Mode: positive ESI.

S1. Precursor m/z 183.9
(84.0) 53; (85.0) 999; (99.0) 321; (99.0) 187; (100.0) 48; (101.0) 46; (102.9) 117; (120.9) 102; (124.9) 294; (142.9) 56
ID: Likely inorganic or metal-containing ion. RT = 93 s

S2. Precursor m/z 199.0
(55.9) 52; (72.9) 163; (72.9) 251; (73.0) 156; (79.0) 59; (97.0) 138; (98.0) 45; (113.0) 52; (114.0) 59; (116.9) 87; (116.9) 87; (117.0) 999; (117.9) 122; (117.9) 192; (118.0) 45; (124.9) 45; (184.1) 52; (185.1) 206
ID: Likely inorganic or metal-containing ion. RT = 262 s

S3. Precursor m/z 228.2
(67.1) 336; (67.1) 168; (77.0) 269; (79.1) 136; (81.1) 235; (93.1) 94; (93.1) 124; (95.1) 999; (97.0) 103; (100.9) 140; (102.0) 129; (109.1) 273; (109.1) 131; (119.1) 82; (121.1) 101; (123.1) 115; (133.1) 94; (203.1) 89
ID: Ion formula probably C12H22NO3+. RT = 405 s

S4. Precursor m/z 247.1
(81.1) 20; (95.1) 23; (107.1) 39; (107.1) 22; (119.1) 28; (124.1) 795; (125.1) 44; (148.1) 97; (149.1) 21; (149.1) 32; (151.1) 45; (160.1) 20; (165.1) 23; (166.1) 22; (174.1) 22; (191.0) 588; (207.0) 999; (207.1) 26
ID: Likely siloxane background ion. RT = 713 s

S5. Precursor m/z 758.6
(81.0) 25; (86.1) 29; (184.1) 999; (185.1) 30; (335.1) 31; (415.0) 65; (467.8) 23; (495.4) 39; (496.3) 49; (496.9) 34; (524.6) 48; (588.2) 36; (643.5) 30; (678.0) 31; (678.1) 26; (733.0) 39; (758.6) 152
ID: Likely formula C42H80NO8P ([M+H]+, ion C42H81NO8P+). Likely class: Glycerophospholipids. RT = 749 s

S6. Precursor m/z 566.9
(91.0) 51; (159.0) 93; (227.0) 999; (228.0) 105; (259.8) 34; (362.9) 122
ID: Likely inorganic or metal-containing ion. RT = 991 s

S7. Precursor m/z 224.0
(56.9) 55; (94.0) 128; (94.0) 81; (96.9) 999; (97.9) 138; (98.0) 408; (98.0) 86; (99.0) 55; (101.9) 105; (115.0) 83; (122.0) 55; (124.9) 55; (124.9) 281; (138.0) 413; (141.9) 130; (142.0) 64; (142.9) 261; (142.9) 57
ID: Likely inorganic or metal-containing ion. RT = 1007 s

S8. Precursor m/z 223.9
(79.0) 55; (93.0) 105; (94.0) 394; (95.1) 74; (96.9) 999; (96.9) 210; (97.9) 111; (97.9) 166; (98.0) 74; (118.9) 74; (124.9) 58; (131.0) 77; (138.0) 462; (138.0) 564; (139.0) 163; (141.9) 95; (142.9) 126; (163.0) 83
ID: Likely inorganic or metal-containing ion. RT = 1023 s

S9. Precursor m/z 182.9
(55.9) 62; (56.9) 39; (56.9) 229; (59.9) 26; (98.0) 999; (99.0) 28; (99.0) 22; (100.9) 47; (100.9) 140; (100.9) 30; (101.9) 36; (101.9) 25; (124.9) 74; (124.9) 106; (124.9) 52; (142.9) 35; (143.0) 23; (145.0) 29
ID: Likely inorganic or metal-containing ion. RT = 1197 s

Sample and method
Source given for the study: cover crops
Preparation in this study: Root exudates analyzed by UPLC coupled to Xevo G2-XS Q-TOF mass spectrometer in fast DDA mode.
Material: root exudate
Title: CoverCrop RootExudates LCMS/MS DDA
